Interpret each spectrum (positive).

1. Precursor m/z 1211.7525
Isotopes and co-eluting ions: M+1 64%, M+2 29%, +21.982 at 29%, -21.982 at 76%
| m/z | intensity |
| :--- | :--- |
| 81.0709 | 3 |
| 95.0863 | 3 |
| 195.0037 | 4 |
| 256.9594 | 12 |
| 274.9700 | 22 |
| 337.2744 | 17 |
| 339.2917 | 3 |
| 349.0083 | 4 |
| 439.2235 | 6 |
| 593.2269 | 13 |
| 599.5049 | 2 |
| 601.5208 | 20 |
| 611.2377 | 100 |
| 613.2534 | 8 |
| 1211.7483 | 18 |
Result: Tentative composition C63H114NaO16P2+. Another ion of the same compound would help confirm this. Some main peaks are unassigned, so the spectrum may be mixed. It comes off at 12.1 min. Energy setting: 25.

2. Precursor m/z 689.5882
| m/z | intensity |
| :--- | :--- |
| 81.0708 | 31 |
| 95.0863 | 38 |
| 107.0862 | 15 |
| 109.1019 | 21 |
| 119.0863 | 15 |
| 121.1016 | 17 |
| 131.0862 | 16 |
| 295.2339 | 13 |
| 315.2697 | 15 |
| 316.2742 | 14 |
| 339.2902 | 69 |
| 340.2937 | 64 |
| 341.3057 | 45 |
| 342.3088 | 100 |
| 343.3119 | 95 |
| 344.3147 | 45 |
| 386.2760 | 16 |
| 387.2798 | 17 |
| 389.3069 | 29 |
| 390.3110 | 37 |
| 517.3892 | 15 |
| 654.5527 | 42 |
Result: Mass differences fit H2O + NH3 to 654.5527. Small ions: 131.0862 C10H11+, 109.1019 C8H13+, 107.0862 C8H11+, 95.0863 C7H11+, 81.0708 C6H9+. No formula scored well. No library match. It comes off at 12.1 min. Energy setting: 25.

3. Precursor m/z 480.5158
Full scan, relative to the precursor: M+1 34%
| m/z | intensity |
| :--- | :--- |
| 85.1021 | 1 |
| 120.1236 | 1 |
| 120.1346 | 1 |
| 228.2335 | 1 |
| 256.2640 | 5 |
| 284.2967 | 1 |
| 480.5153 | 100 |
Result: Composition C32H66NO+; not identified further. This scan alone may not settle the call. It comes off at 12.1 min. Energy setting: 25.

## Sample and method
Instrument: Thermo Q Exactive Plus Orbitrap
Method: positive mode, reversed phase C18
Run type: pooled QC
Sample: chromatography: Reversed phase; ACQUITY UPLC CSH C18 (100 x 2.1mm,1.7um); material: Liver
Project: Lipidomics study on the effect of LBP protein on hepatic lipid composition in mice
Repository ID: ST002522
